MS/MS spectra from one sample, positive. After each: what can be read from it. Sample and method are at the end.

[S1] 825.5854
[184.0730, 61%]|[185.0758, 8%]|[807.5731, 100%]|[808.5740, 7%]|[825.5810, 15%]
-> Probably PC 38:5;O, C46H82NO9P, as [M+H]+. What was isolated is the M+1 isotope of that ion. Retention time: 3560 s.

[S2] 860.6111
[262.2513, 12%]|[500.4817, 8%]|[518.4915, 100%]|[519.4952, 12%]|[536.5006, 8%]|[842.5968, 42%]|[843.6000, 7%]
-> Tentatively the lipid Hex2Cer 34:2;O2 (C46H85NO13, [M+H]+). Retention time: 3563 s.
Peak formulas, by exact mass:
  262.2513 C18H32N+
  500.4817 C34H62NO+
  518.4915 C34H64NO2+
  536.5006 C34H66NO3+
  842.5968 C46H84NO12+ (H2O lost)

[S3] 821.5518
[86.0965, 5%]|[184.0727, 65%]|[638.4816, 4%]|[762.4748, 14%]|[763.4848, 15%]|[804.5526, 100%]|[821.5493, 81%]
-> Ion formula probably C44H80NNaO9P+. What was isolated is the M+1 isotope of that ion. Retention time: 3565 s.

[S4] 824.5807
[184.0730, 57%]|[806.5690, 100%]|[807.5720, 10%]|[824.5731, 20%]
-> Probably PC 38:5;O, C46H82NO9P, as [M+H]+. Retention time: 3566 s.
Peak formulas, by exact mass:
  184.0730 C5H15NO4P+
  806.5690 C46H81NO8P+ (H2O lost)
  824.5731 precursor

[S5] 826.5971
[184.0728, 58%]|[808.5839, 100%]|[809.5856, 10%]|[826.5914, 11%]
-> Likely formula C46H84NO9P ([M+H]+, ion C46H85NO9P+). Likely class: Glycerophospholipids. Retention time: 3582 s.
Peak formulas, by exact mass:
  184.0728 C5H15NO4P+
  808.5839 C46H83NO8P+ (H2O lost)
  826.5914 precursor

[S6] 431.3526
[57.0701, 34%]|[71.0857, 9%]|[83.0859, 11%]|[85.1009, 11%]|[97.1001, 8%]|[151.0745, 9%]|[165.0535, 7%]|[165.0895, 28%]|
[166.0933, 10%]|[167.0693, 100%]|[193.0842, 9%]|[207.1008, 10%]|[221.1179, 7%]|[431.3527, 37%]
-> Likely formula C28H46O3 ([M+H]+, ion C28H47O3+). Retention time: 3596 s.
Peak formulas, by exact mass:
  57.0701 C4H9+
  71.0857 C5H11+
  83.0859 C6H11+
  85.1009 C6H13+
  97.1001 C7H13+
  151.0745 C9H11O2+
  165.0535 C9H9O3+
  167.0693 C9H11O3+
  207.1008 C12H15O3+
  431.3527 precursor
Chance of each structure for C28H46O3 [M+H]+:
  CC(=CCC1=C(O)C(C)=C(C)C(=O)C1=O)CCCC(C)CCCC(C)CCCC(C)C, p=25%
  CC1=C(C)C2=C(CCC(C)(CCCC(C)CCCC(C)CCCC(C)C)O2)C(=O)C1=O, p=19%
  2-hexadecyl-2,7,8-trimethyl-3,4-dihydrochromene-5,6-dione, CCCCCCCCCCCCCCCCC1(C)CCC2=C(O1)C(C)=C(C)C(=O)C2=O, p=3%
  not listed, p=53%

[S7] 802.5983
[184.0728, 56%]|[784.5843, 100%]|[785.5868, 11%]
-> Likely formula C44H84NO9P ([M+H]+, ion C44H85NO9P+). Likely class: Glycerophospholipids. Retention time: 3597 s.
Peak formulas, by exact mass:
  184.0728 C5H15NO4P+
  784.5843 C44H83NO8P+ (H2O lost)

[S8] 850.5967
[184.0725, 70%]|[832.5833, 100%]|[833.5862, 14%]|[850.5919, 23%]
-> Probably PC 40:6;O, C48H84NO9P, as [M+H]+. Retention time: 3610 s.
Peak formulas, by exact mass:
  184.0725 C5H15NO4P+
  832.5833 C48H83NO8P+ (H2O lost)
  850.5919 precursor

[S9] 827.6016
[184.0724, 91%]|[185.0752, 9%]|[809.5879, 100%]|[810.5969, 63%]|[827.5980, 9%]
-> Tentatively the lipid PC 38:4;O (C46H84NO9P, [M+H]+). What was isolated is the M+1 isotope of that ion. Retention time: 3623 s.

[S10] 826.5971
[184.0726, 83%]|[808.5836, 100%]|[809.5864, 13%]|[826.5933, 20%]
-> Likely formula C46H84NO9P ([M+H]+, ion C46H85NO9P+). Likely class: Glycerophospholipids. Retention time: 3629 s.
Peak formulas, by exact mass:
  184.0726 C5H15NO4P+
  808.5836 C46H83NO8P+ (H2O lost)
  826.5933 precursor

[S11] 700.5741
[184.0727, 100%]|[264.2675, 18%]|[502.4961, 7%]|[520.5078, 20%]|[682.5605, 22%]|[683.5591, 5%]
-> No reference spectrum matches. Formula: undetermined. Mass differences fit H2O to 682.5605, C6H12O6 to 520.5078. Retention time: 3631 s.

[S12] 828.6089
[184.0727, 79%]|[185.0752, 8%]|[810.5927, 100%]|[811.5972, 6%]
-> Ion formula probably C46H87NO9P+. Retention time: 3634 s.

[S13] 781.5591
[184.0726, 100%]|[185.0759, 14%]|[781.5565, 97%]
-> Probably PC 36:5, C44H78NO8P, as [M+H]+. What was isolated is the M+1 isotope of that ion. Retention time: 3644 s.

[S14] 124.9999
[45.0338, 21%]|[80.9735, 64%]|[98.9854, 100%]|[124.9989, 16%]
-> Ion formula probably C2H6O4P+. This spectrum alone may not be enough to confirm it. Retention time: 3654 s.

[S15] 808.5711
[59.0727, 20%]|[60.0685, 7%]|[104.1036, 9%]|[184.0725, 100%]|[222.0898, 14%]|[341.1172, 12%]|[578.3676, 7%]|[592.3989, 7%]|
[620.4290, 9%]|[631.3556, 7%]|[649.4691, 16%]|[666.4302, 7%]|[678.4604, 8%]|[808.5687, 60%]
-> Likely formula C42H82NO11P ([M+H]+, ion C42H83NO11P+). Likely class: Glycerophospholipids. Retention time: 3655 s.
Peak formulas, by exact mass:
  184.0725 C5H15NO4P+
  222.0898 C15H12NO+
  578.3676 C25H57NO11P+
  620.4290 C32H63NO8P+
  666.4302 C33H65NO10P+
  808.5687 precursor
Chance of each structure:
  CCCCCCCCCCCCCCCC(=O)OCC(COP(=O)([O-])OCC[N+](C)(C)C)OC(=O)CCCCCCCC1OOC(CCCCCCCC)O1 as [M+H]+, p=40%
  CCCCCCCCCCCCCCCC(=O)OCC(COP(=O)(O)OCC[N+](C)(C)C)OC(=O)CCCCCCCC1OOOC1CCCCCCCC as [M]+, p=6%
  not listed, p=54%

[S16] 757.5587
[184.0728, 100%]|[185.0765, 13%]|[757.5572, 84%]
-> Probably PC 34:3, C42H78NO8P, as [M+H]+. What was isolated is the M+1 isotope of that ion. Retention time: 3657 s.

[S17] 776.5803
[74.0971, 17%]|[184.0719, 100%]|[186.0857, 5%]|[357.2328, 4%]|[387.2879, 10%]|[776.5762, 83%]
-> Ion formula probably C42H83NO9P+. Likely class: Glycerophospholipids. Retention time: 3660 s.
Peak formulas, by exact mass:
  74.0971 C4H12N+
  184.0719 C9H12O4+•
  387.2879 C25H39O3+
  776.5762 precursor

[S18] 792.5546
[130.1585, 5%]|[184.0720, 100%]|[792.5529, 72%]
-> Ion formula probably C45H79NO8P+. Likely class: Glycerophospholipids. Retention time: 3661 s.
Peak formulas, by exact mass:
  130.1585 C8H20N+
  184.0720 C5H15NO4P+
  792.5529 precursor

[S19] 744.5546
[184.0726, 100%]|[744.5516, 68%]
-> Likely formula C41H78NO8P ([M+H]+, ion C41H79NO8P+). Likely class: Glycerophospholipids. A better scan would help confirm this. Retention time: 3668 s.
Peak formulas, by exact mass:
  184.0726 C5H15NO4P+
  744.5516 precursor

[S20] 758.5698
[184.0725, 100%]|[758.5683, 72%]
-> Ion formula probably C42H81NO8P+. Likely class: Glycerophospholipids. Retention time: 3680 s.
Peak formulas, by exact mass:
  184.0725 C5H15NO4P+
  758.5683 precursor

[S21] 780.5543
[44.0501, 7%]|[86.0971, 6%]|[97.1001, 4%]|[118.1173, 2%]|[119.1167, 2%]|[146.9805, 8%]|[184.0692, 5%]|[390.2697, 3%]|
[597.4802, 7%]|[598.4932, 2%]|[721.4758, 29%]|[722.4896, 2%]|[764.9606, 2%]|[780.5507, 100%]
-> Tentatively the lipid PC 36:5 (C44H79NO8P, [M]+). Retention time: 3693 s.
Peak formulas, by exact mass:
  44.0501 C2H6N+
  86.0971 C5H12N+
  97.1001 C7H13+
  598.4932 C35H69NO4P+
  721.4758 C41H70O8P+ (C3H9N lost)
  780.5507 precursor

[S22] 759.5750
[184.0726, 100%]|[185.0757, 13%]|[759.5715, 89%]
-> Probably PC 34:2, C42H80NO8P, as [M+H]+. What was isolated is the M+1 isotope of that ion. Retention time: 3699 s.

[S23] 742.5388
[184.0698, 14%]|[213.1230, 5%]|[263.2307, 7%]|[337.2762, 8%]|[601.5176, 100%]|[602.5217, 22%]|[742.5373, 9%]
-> The ion is C41H77NO8P+. Likely class: Glycerophospholipids. A better scan would help confirm this. Retention time: 3701 s.
Peak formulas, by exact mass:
  601.5176 C39H69O4+
  742.5373 precursor

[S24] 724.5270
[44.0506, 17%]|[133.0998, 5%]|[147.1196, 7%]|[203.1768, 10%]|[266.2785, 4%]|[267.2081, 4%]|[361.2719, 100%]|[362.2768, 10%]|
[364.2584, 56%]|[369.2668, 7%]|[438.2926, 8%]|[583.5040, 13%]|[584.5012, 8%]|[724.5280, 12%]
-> The ion is C41H75NO7P+. Likely class: Glycerophospholipids. A better scan would help confirm this. Retention time: 3710 s.
Peak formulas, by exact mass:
  267.2081 C13H32O3P+
  361.2719 C23H37O3+
  364.2584 C22H36O4+•
  584.5012 C38H66NO3+
  724.5280 precursor

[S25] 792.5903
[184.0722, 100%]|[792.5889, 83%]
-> Probably PC O-38:6, C46H82NO7P, as [M+H]+. Retention time: 3719 s.
Peak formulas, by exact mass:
  184.0722 C5H15NO4P+
  792.5889 precursor

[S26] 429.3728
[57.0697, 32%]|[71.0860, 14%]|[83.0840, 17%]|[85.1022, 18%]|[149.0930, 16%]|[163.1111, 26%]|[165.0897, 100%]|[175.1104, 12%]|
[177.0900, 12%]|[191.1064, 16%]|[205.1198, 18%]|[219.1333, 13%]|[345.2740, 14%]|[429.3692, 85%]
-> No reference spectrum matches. Formula: undetermined. Small ions: 71.0860 C5H11+, 57.0697 C4H9+. Retention time: 3719 s.

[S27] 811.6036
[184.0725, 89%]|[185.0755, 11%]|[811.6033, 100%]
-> Lipid PC 38:4 (C46H84NO8P, [M+H]+); chains and positions are not fixed. What was isolated is the M+1 isotope of that ion. Retention time: 3721 s.

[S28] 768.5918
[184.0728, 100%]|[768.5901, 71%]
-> Likely formula C44H82NO7P ([M+H]+, ion C44H83NO7P+). Likely class: Glycerophospholipids. Retention time: 3723 s.
Peak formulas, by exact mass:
  184.0728 C5H15NO4P+
  768.5901 precursor

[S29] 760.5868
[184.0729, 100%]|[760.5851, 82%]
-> Likely formula C42H82NO8P ([M+H]+, ion C42H83NO8P+). Likely class: Glycerophospholipids. Retention time: 3725 s.
Peak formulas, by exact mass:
  184.0729 C5H15NO4P+
  760.5851 precursor

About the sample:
Organism: Homo sapiens
Acquired on: 6545 Q-TOF LC/MS
Dataset: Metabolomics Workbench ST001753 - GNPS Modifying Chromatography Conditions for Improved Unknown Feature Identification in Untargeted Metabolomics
